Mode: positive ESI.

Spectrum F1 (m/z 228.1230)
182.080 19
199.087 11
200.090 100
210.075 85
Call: Best ion formula, uncertain: C11H18NO4+. This ion alone may not settle the call. RT = 7.6 min

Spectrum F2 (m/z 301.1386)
70.066 20 "C4H8N+"
86.097 29 "C5H12N+"
98.097 4 "C6H12N+"
116.071 7 "C5H10NO2+"
130.087 8 "C6H12NO2+"
142.050 11 "C6H8NO3+"
142.087 3
143.118 4 "C7H15N2O+"
144.102 100 "C7H14NO2+"
170.045 7 "C7H8NO4+"
189.124 3
193.086 8 "C11H13O3+"
207.066 5 "C11H11O4+ (loss of C2H10N2O2)"
209.129 27 "C11H17N2O2+ (loss of C2H4O4)"
255.135 8 "C12H19N2O4+ (loss of CH2O2)"
256.097 3
283.112 5
284.093 3
Call: Best ion formula, uncertain: C13H21N2O6+. This ion alone may not settle the call. RT = 7.6 min

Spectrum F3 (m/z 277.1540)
70.066 9 "C4H8N+"
84.045 5 "C4H6NO+"
86.097 6 "C5H12N+"
110.097 19 "C7H12N+"
120.081 15 "C8H10N+"
124.040 9 "C6H6NO2+"
136.113 7 "C9H14N+"
146.097 5 "C10H12N+"
152.071 7 "C8H10NO2+"
162.128 22 "C11H16N+"
166.086 5 "C9H12NO2+"
174.092 10 "C11H12NO+"
178.086 5 "C10H12NO2+ (loss of C5H9NO)"
190.123 5 "C12H16NO+ (loss of C3H5NO2)"
192.103 9 "C11H14NO2+ (loss of C4H7NO)"
215.155 4 "C14H19N2+ (loss of CH2O3)"
217.070 16
231.113 7 "C13H15N2O2+ (loss of C2H6O)"
232.099 5 "C13H14NO3+ (loss of C2H7N)"
249.124 25 "C13H17N2O3+ (loss of C2H4)"
259.109 7
277.155 100 "precursor"
Call: [M+H]+ of C15H20N2O3; a weak lead is Cyclo(Tyr-Leu), CC(C)CC1NC(=O)C(Cc2ccc(O)cc2)NC1=O or something close to it. This scan alone may not settle the call. RT = 7.6 min.
Structure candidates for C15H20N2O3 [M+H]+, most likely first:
- Cyclo(Tyr-Leu), CC(C)CC1NC(=O)C(Cc2ccc(O)cc2)NC1=O, p=63%
- none of these, p=37%

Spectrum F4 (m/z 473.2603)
70.066 100 "C4H8N+"
72.082 46 "C4H10N+"
84.045 16 "C4H6NO+"
86.097 77 "C5H12N+"
102.056 12 "C4H8NO2+"
110.072 14 "C5H8N3+"
116.071 34 "C5H10NO2+"
120.081 14 "C8H10N+"
128.071 46 "C6H10NO2+"
144.102 38 "C7H14NO2+"
148.060 8 "C5H10NO4+"
181.097 8 "C9H13N2O2+"
199.181 16 "C11H23N2O+"
215.139 11 "C10H19N2O3+"
217.118 11
227.139 12 "C11H19N2O3+"
227.176 10 "C12H23N2O2+"
231.135 8 "C10H19N2O4+"
241.119 74 "C11H17N2O4+"
245.112 18
259.129 8
455.189 9
Call: Ion C21H37N4O8+, likely [M+H]+ of C21H36N4O8; structure open. RT = 7.6 min

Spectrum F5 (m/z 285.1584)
70.066 6 "C4H8N+"
81.034 4 "C5H5O+"
86.097 12 "C5H12N+"
126.056 3
144.102 41 "C7H14NO2+"
154.087 6 "C8H12NO2+"
165.102 4 "C9H13N2O+"
183.113 5 "C9H15N2O2+"
195.114 4
227.140 4
239.140 6
243.150 100 "C15H19N2O+ (loss of C2H2O)"
244.154 6
253.085 3
267.136 4
285.160 65 "precursor"
Call: Ion C17H21N2O2+, likely [M+H]+ of C17H20N2O2; structure open. RT = 7.6 min

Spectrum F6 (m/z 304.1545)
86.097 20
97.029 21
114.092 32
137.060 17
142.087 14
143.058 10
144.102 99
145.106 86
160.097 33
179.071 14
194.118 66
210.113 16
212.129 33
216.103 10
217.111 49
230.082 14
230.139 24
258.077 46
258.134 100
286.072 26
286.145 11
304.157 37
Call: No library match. No formula scored well. Precursor loses H2O to 286.145. Small ions: 160.097 C7H14NO3+, 144.102 C7H14NO2+, 142.087 C7H12NO2+, 114.092 C6H12NO+, 97.029 C5H5O2+, 86.097 C5H12N+. Possible markers: 86.097 (leucine or isoleucine immonium). RT = 7.6 min

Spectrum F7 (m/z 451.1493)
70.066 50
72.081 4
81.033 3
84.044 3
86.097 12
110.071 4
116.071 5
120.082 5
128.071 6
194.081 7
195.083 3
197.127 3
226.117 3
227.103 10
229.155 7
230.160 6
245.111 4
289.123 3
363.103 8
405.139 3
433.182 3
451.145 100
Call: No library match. No formula scored well. Small ions: 128.071 C6H10NO2+, 120.082 C8H10N+, 116.071 C5H10NO2+, 86.097 C5H12N+, 84.044 C4H6NO+, 72.081 C4H10N+, 70.066 C4H8N+. Possible markers: 86.097 (leucine or isoleucine immonium), 70.066 (proline immonium). RT = 7.6 min

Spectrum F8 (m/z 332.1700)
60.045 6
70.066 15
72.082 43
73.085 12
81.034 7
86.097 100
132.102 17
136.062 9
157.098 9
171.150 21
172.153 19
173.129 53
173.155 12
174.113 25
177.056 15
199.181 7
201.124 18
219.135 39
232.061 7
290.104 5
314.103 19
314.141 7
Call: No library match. No formula scored well. Small ions: 173.155 C10H21O2+, 173.129 C8H17N2O2+, 171.150 C9H19N2O+, 157.098 C7H13N2O2+, 136.062 C5H6N5+, 132.102 C6H14NO2+, 86.097 C5H12N+, 81.034 C5H5O+, 72.082 C4H10N+, 70.066 C4H8N+, 60.045 C2H6NO+. Possible markers: 86.097 (leucine or isoleucine immonium), 70.066 (proline immonium). RT = 7.6 min

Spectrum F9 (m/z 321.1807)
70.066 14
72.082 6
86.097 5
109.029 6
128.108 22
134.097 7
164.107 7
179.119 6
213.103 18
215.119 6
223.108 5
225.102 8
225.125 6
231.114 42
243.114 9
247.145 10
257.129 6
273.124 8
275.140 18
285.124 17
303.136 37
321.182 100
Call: Likely metal adduct ion. RT = 7.6 min

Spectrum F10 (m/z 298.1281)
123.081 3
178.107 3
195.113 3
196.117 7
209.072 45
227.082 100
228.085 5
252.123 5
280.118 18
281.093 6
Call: Best ion formula, uncertain: C14H20NO6+. This scan alone may not settle the call. Much of the strong signal is not assigned to this ion. RT = 7.6 min

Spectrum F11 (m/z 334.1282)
70.066 39 "C4H8N+"
81.034 18 "C5H5O+"
84.082 15 "C5H10N+"
86.097 22 "C5H12N+"
116.071 100 "C5H10NO2+"
120.081 60 "C8H10N+"
130.087 34 "C6H12NO2+"
150.055 23 "C8H8NO2+"
174.113 28
175.116 25
177.055 12 "C10H9O3+"
178.058 13
187.063 14 "C11H9NO2+•"
188.071 17 "C11H10NO2+"
191.119 56
192.103 18 "C11H14NO2+"
271.108 14
276.171 14
288.123 14
316.121 17
316.166 28
334.130 57 "precursor"
Call: Ion C17H20NO6+, likely [M+H]+ of C17H19NO6; structure open. RT = 7.6 min

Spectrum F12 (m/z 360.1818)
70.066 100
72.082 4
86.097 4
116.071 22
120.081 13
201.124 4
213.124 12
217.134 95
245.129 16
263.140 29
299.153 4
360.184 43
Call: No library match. No formula scored well. Small ions: 120.081 C8H10N+, 116.071 C5H10NO2+, 70.066 C4H8N+. Possible markers: 70.066 (proline immonium). RT = 7.6 min

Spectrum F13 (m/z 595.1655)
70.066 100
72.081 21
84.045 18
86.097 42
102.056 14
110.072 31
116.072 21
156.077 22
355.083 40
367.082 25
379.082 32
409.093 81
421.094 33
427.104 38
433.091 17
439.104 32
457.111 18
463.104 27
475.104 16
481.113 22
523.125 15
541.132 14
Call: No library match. No formula scored well. Small ions: 156.077 C6H10N3O2+, 116.072 C5H10NO2+, 110.072 C5H8N3+, 102.056 C4H8NO2+, 86.097 C5H12N+, 84.045 C4H6NO+, 72.081 C4H10N+, 70.066 C4H8N+. Possible markers: 110.072 (histidine immonium), 86.097 (leucine or isoleucine immonium), 84.045 (glutamate or glutamine fragment). RT = 7.6 min

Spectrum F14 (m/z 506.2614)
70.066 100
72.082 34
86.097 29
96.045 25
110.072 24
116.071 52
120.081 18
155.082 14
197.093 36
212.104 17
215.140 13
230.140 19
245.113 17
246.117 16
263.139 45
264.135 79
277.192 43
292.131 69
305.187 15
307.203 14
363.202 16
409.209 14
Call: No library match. No formula scored well. Small ions: 155.082 C7H11N2O2+, 120.081 C8H10N+, 116.071 C5H10NO2+, 110.072 C5H8N3+, 96.045 C5H6NO+, 86.097 C5H12N+, 72.082 C4H10N+, 70.066 C4H8N+. Possible markers: 120.081 (phenylalanine immonium), 110.072 (histidine immonium), 86.097 (leucine or isoleucine immonium). RT = 7.6 min

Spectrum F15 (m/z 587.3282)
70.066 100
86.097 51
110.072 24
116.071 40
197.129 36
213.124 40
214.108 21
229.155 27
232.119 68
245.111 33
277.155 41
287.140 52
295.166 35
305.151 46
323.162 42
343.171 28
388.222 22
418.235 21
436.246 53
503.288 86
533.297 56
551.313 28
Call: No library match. No formula scored well. Small ions: 116.071 C5H10NO2+, 110.072 C5H8N3+, 86.097 C5H12N+, 70.066 C4H8N+. Possible markers: 110.072 (histidine immonium), 86.097 (leucine or isoleucine immonium), 70.066 (proline immonium). RT = 7.6 min

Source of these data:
Source given for the study: cereal vinegar sediment (food)
Instrument: Q Exactive HF-X
Extract: 80% methanol
Material: cereal vinegar sediment
Method: positive mode, HSS T3, Q Exactive HF-X
Dataset: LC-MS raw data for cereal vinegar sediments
